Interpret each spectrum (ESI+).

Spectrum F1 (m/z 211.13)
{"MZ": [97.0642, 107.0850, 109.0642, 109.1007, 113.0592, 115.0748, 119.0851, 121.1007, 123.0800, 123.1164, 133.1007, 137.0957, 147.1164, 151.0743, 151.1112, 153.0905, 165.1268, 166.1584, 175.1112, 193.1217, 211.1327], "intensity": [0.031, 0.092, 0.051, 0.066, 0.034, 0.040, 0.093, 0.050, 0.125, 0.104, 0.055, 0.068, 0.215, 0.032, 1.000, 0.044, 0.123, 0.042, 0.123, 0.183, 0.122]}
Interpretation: Low-mass fragments fit 137.0957 C9H13O+. RT 3.4 min.

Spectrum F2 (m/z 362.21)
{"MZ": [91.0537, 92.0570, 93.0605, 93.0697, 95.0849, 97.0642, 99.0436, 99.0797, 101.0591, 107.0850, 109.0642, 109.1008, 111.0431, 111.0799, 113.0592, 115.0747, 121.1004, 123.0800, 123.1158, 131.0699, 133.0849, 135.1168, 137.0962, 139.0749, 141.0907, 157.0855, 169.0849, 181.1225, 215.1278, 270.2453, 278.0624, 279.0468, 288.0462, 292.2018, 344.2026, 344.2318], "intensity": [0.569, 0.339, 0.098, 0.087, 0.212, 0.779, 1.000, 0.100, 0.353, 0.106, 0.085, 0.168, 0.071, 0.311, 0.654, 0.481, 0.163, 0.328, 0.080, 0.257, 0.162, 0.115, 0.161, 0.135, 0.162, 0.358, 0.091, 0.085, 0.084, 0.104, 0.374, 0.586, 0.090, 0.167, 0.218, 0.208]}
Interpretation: Low-mass fragments fit 157.0855 C8H13O3+, 141.0907 C8H13O2+, 137.0962 C9H13O+, 135.1168 C10H15+, 131.0699 C6H11O3+, 123.1158 C9H15+, 123.0800 C8H11O+, 121.1004 C9H13+, 113.0592 C6H9O2+, 109.1008 C8H13+, 107.0850 C8H11+, 95.0849 C7H11+, 93.0697 C7H9+, 91.0537 C7H7+. RT 3.4 min.

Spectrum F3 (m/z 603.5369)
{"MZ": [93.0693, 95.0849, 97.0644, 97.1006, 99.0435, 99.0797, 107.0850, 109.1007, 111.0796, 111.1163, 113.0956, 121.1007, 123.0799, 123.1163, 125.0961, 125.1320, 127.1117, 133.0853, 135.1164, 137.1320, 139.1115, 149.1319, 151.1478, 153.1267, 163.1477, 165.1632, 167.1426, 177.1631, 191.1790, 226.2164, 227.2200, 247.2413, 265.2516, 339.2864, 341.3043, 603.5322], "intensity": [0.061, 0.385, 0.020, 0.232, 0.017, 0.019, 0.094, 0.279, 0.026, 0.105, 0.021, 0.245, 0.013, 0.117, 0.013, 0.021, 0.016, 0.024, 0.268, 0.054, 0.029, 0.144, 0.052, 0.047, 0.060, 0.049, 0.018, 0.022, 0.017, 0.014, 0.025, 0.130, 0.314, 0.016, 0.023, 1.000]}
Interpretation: Low-mass fragments fit 165.1632 C12H21+, 163.1477 C12H19+, 153.1267 C10H17O+, 151.1478 C11H19+, 149.1319 C11H17+, 139.1115 C9H15O+, 137.1320 C10H17+, 135.1164 C10H15+, 133.0853 C6H13O3+, 125.1320 C9H17+, 123.1163 C9H15+, 121.1007 C9H13+, 113.0956 C7H13O+, 111.1163 C8H15+, 109.1007 C8H13+, 107.0850 C8H11+, 97.1006 C7H13+, 97.0644 C6H9O+, 95.0849 C7H11+, 93.0693 C7H9+. RT 3.5 min.

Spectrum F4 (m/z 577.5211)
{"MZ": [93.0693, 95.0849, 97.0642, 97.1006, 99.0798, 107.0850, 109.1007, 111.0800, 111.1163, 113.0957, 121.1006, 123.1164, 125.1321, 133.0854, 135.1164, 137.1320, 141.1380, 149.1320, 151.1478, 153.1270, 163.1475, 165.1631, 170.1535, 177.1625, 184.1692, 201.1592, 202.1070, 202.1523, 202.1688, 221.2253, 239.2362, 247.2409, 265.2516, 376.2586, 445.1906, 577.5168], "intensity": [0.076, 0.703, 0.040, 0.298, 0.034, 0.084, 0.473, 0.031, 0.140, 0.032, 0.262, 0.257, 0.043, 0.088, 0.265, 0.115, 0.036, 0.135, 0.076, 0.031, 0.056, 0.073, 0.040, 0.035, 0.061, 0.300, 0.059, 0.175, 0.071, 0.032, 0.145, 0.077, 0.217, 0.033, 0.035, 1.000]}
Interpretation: Low-mass fragments fit 170.1535 C10H20NO+, 165.1631 C12H21+, 163.1475 C12H19+, 151.1478 C11H19+, 149.1320 C11H17+, 141.1380 C8H17N2+, 137.1320 C10H17+, 135.1164 C10H15+, 133.0854 C6H13O3+, 125.1321 C9H17+, 123.1164 C9H15+, 121.1006 C9H13+, 111.1163 C8H15+, 109.1007 C8H13+, 107.0850 C8H11+, 97.1006 C7H13+, 95.0849 C7H11+, 93.0693 C7H9+. RT 3.5 min.

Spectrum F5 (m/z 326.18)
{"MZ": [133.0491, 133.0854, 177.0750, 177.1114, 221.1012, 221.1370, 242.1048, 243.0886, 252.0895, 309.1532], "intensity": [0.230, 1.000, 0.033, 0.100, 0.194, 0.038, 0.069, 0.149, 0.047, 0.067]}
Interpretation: Low-mass fragments fit 133.0854 C6H13O3+. RT 3.6 min.

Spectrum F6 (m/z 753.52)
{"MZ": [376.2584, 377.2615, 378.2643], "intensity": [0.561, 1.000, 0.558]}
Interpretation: Possibly a dimer of the ion at 377.2615. RT 3.6 min.

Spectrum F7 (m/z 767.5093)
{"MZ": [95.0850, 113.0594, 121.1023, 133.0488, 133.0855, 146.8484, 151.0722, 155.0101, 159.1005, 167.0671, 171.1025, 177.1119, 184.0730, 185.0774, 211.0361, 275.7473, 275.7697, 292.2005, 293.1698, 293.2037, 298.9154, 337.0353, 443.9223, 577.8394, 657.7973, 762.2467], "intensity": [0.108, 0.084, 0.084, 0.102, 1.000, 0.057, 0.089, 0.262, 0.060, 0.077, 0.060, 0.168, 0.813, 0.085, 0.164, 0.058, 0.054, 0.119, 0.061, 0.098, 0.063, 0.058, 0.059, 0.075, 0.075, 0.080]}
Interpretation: Low-mass fragments fit 133.0855 C6H13O3+, 113.0594 C6H9O2+, 95.0850 C7H11+. RT 3.7 min.

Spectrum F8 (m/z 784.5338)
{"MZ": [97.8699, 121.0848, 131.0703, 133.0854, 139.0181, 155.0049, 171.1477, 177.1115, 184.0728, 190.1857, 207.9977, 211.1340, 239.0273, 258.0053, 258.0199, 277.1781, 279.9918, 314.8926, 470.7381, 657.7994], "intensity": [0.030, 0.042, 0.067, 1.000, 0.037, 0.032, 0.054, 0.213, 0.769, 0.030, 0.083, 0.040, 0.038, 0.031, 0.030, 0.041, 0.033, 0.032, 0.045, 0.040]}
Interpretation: Low-mass fragments fit 133.0854 C6H13O3+, 131.0703 C6H11O3+. RT 3.7 min.

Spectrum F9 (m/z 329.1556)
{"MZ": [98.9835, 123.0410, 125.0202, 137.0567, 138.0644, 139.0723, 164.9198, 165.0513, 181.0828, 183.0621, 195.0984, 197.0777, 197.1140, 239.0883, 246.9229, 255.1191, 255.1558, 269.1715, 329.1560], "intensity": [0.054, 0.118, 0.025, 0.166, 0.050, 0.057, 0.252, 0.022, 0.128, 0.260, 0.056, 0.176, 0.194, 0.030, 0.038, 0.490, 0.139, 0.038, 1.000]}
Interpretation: Not annotated. RT 3.8 min.

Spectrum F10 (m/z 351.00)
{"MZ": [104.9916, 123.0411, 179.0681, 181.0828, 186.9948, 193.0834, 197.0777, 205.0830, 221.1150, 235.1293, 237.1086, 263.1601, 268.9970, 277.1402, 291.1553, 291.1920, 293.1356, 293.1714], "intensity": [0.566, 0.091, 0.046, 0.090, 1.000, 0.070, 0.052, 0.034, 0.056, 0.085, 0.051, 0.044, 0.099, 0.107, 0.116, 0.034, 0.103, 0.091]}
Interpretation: Probably not a sample metabolite as such: salt cluster ion, C8H12O8Na5+. Estimated probability 0.66. RT 3.9 min.

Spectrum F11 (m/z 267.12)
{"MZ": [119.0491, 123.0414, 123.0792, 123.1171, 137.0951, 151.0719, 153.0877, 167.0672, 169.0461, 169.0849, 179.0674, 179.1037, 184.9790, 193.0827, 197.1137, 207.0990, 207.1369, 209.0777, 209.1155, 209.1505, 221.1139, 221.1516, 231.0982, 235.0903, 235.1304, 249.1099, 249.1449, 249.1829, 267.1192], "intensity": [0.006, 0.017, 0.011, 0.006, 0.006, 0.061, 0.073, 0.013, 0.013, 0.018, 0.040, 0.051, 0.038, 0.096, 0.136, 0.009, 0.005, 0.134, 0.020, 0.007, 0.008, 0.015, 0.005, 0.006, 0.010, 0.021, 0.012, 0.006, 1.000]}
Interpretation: Unassigned. RT 3.9 min.

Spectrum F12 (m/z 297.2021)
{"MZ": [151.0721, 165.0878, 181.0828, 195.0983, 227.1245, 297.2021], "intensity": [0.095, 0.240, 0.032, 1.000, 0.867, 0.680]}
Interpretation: Unknown. RT 4.0 min.

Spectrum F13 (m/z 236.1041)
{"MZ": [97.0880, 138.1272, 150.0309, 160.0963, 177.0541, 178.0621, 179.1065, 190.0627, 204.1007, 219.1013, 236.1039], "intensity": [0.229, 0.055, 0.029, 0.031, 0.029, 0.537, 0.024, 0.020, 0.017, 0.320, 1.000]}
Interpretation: Low-mass fragments fit 160.0963 C7H14NO3+, 138.1272 C9H16N+. RT 4.0 min.

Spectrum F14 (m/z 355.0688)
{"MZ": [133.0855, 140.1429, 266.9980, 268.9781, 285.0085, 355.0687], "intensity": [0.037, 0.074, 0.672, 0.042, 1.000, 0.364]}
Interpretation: Likely siloxane background ion. Estimated probability 0.95. RT 4.3 min.

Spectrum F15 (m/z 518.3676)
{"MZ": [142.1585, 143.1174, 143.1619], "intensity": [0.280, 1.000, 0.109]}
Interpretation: Low-mass fragments fit 143.1174 C7H15N2O+, 142.1585 C9H20N+. RT 4.5 min.

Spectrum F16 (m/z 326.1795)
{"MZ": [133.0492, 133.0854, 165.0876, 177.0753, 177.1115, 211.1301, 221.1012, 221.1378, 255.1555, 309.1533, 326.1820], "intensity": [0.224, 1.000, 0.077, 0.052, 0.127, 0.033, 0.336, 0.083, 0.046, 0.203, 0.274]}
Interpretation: Low-mass fragments fit 133.0854 C6H13O3+. RT 4.6 min.

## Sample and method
Source: Homo sapiens
Acquired on: LTQ Orbitrap Velos
Preparation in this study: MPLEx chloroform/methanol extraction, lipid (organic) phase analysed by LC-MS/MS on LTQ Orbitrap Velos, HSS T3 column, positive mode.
Sample: material: primary human microvascular endothelial cells; method: lipidomics, positive mode, HSS T3 column, LTQ Orbitrap Velos; time: 0 h; extract: MPLEx chloroform phase (lipids); treatment: icMERS-CoV infection
Data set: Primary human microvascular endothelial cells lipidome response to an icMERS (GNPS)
Keywords: omics, lipidomics, MERS-CoV
